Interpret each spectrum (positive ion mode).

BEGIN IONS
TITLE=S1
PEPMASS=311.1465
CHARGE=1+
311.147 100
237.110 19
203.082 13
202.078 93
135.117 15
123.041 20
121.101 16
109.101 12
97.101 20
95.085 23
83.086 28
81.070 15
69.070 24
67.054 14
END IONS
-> Tentative composition C14H24NaO6+. RT = 14.2 min.
Peak assignments: 67.054 C5H7+; 69.070 C5H9+; 81.070 C6H9+; 83.086 C6H11+; 95.085 C7H11+; 97.101 C7H13+; 109.101 C8H13+; 121.101 C9H13+; 123.041 C5H8NaO2+; 135.117 C10H15+; 237.110 C11H18NaO4+; 311.147 precursor

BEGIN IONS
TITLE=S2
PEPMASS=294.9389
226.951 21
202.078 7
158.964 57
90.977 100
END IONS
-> Likely inorganic or metal-containing ion. RT = 14.2 min

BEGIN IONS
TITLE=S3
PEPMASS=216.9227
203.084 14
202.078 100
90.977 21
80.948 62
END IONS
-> Likely salt cluster ion: C2O2ClF3Na3+. RT = 14.2 min

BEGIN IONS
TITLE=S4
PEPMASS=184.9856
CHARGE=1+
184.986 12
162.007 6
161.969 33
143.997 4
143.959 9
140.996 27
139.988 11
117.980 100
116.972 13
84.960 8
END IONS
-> Likely inorganic or metal-containing ion. RT = 14.2 min

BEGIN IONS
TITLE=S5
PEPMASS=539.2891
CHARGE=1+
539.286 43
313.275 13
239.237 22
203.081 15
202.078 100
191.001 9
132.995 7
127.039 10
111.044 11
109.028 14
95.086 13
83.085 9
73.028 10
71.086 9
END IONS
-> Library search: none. No confident formula. Small ions: 127.039 C6H7O3+, 111.044 C6H7O2+, 109.028 C6H5O2+, 95.086 C7H11+, 83.085 C6H11+, 73.028 C3H5O2+, 71.086 C5H11+. RT = 14.2 min

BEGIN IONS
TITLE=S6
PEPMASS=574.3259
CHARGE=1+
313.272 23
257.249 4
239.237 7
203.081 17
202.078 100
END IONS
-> A weak lead: SQMG 16:0, C25H48O11S, [M+NH4]+. RT = 14.2 min.
Peak assignments: 239.237 C16H31O+

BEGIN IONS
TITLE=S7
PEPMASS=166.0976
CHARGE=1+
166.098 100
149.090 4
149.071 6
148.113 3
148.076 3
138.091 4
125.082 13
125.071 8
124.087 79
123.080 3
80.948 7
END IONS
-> C8H12N3O+; most likely C8H11N3O as [M+H]+. No structure assigned. The call may need more than this one scan. RT = 14.2 min.
Ranked candidates for C8H11N3O [M+H]+: N-(2,5-dimethylpyrimidin-4-yl)acetamide, CC(=O)Nc1nc(C)ncc1C (in silico) (6%); N-(2,6-dimethylpyrimidin-4-yl)acetamide, CC(=O)Nc1cc(C)nc(C)n1 (in silico) (4%); N-(4,6-dimethylpyrimidin-2-yl)acetamide, CC(=O)Nc1nc(C)cc(C)n1 (4%); other (86%)
Peak assignments: 124.087 C6H10N3+; 125.071 C6H9N2O+; 149.071 C8H9N2O+; 166.098 precursor

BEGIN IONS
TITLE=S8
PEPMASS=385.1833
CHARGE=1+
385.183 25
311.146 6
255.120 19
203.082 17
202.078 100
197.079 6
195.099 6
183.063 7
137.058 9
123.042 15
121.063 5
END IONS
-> Tentative composition C17H30NaO8+. RT = 14.1 min

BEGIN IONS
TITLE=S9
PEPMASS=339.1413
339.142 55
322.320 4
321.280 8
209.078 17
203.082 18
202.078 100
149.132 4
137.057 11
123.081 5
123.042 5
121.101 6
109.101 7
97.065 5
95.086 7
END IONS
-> C15H24NaO7+; most likely C15H24O7 as [M+Na]+. No structure assigned. RT = 14.1 min

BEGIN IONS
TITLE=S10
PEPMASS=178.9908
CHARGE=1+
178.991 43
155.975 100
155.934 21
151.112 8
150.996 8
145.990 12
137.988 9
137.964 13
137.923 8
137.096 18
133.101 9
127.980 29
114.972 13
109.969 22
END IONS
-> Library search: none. No confident formula. RT = 14.3 min

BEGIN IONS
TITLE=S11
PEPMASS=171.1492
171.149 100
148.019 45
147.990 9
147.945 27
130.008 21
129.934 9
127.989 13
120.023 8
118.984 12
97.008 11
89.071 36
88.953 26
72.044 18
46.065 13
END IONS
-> C9H19N2O+; most likely C9H18N2O as [M+H]+. No structure assigned. RT = 14.2 min

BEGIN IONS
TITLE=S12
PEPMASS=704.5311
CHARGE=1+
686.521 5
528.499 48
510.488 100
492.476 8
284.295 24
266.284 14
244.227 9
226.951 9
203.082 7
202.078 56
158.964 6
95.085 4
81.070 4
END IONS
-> [M+H]+ of C38H73NO10; probably Alpha-Galactouronosylceramide II, CCCCCCCCCCCCCCCC(O)C(COC1OC(C(=O)O)C(O)C(O)C1O)NC(=O)C(O)CCCCCCCCCCCC or a near isomer. RT = 14.2 min.
Ranked candidates for C38H73NO10 [M+H]+: Alpha-Galactouronosylceramide II, CCCCCCCCCCCCCCCC(O)C(COC1OC(C(=O)O)C(O)C(O)C1O)NC(=O)C(O)CCCCCCCCCCCC (73%); other (27%)
Peak assignments: 81.070 C6H9+; 95.085 C7H11+; 244.227 C14H30NO2+; 266.284 C18H36N+; 284.295 C18H38NO+; 492.476 C32H62NO2+; 510.488 C32H64NO3+; 528.499 C32H66NO4+; 686.521 C38H72NO9+

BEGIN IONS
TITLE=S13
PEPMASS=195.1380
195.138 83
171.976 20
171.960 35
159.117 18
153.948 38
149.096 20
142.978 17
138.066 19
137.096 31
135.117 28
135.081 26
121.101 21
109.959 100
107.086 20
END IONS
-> C12H19O2+; most likely C12H18O2 as [M+H]+. No structure assigned. RT = 14.3 min.
Peak assignments: 107.086 C8H11+; 121.101 C9H13+; 135.081 C9H11O+; 135.117 C10H15+; 137.096 C9H13O+; 149.096 C10H13O+; 159.117 C12H15+; 195.138 precursor

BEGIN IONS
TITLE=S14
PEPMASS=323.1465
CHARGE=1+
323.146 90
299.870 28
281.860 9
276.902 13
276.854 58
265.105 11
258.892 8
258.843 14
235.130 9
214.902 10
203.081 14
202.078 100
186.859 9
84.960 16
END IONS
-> Tentative composition C15H24NaO6+. Another ion of the same compound would help confirm this. Much of the strong signal is not assigned to this ion. RT = 14.2 min

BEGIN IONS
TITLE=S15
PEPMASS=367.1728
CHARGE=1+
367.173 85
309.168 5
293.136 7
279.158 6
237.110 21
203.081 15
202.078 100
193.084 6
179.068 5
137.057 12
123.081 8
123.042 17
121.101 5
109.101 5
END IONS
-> C17H28NaO7+; most likely C17H28O7 as [M+Na]+. No structure assigned. RT = 14.2 min

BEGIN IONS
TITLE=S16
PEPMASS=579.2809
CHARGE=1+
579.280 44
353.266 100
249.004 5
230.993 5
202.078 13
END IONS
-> Probably SQMG 16:0, C25H48O11S, as [M+Na]+. RT = 14.2 min.
Peak assignments: 249.004 C6H10NaO7S+; 353.266 C19H38NaO4+; 579.280 precursor

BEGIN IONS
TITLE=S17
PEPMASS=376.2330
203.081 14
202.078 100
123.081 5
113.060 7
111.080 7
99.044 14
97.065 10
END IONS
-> Tentative composition C18H34NO7+. Another ion of the same compound would help confirm this. RT = 14.1 min

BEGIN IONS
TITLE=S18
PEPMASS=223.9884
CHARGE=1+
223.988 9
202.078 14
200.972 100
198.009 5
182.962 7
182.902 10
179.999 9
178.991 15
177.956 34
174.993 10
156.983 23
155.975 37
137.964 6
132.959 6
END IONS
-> Likely inorganic or metal-containing ion. RT = 14.2 min

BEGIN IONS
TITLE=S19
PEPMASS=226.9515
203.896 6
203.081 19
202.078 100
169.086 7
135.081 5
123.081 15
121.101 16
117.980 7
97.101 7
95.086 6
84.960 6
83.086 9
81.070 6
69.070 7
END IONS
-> Likely salt cluster ion: C3HO4F3Na3+. A better scan would help confirm this. RT = 14.2 min

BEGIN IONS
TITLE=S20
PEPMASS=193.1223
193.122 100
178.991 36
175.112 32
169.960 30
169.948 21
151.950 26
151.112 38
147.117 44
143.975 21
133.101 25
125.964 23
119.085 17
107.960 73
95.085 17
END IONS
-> Ion formula C12H17O2+; adduct and structure open. RT = 14.3 min.
Ranked candidates: Jasmonic acid, CCC=CCC1C(=O)CCC1CC(=O)O as [M+H-H2O]+ (10%); 1-propan-2-yl-1,2,3,3a-tetrahydroindene-4,6-dione, CC(C)C1CCC2C(=O)CC(=O)C=C21 as [M+H]+ (4%); CC(C)=CC12C(=O)CC1CCC2C=O as [M+H]+ (4%); other (82%)
Peak assignments: 95.085 C7H11+; 119.085 C9H11+; 133.101 C10H13+; 147.117 C11H15+; 151.112 C10H15O+; 175.112 C12H15O+; 193.122 precursor

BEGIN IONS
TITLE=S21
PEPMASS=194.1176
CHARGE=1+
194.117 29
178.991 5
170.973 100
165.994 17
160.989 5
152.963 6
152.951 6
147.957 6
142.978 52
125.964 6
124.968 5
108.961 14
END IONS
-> Tentative composition C11H16NO2+. Much of the strong signal is not assigned to this ion. RT = 14.2 min

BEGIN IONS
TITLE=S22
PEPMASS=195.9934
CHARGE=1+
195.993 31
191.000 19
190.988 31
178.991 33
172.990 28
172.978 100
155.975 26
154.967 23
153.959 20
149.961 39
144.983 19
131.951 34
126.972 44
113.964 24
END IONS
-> Likely inorganic or metal-containing ion. RT = 14.3 min

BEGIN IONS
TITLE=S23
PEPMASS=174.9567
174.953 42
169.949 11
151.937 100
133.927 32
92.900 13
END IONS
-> Likely inorganic or metal-containing ion. RT = 14.3 min

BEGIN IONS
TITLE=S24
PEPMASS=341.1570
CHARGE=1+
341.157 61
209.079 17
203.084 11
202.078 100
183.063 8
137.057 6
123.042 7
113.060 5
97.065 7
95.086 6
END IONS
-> Tentative composition C15H26NaO7+. A better scan would help confirm this. RT = 14.1 min

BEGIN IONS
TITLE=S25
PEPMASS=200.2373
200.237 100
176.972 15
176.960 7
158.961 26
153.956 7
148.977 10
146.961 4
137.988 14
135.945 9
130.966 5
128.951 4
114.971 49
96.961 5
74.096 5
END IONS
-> Tentative composition C13H30N+. The call may need more than this one scan. RT = 14.2 min

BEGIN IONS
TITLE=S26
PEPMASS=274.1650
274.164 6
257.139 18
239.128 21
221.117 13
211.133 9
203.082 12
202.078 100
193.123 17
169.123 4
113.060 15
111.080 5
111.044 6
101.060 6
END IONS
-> C13H24NO5+; most likely C13H20O5 as [M+NH4]+. No structure assigned. RT = 14.1 min

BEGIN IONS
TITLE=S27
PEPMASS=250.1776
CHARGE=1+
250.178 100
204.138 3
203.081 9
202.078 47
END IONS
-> Ion formula C13H25NNaO2+; adduct and structure open. Another ion of the same compound would help confirm this. RT = 14.1 min

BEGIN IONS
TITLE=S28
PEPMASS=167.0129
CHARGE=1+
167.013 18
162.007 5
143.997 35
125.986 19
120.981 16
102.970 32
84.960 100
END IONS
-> Likely inorganic or metal-containing ion. RT = 14.3 min

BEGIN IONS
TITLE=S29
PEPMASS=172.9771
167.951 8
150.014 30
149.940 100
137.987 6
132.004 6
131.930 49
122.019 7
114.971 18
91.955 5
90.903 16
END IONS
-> Likely inorganic or metal-containing ion. RT = 14.3 min

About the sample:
Listed for the study as a whole: Synechococcus, environmental samples
MS platform: Orbitrap Exploris 480
Preparation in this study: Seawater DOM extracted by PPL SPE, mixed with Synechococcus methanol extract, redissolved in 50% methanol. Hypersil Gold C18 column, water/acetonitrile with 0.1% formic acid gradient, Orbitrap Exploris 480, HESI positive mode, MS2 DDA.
Sample: method: Pos mode, MS2, Orbitrap Exploris 480, C18; material: DOM extract with medium algal extract (15 ug)
Dataset: DOM Interlab Ring Trial LCMS - Lab 26
Tags: LCMS, DOM, Algal, Interlab
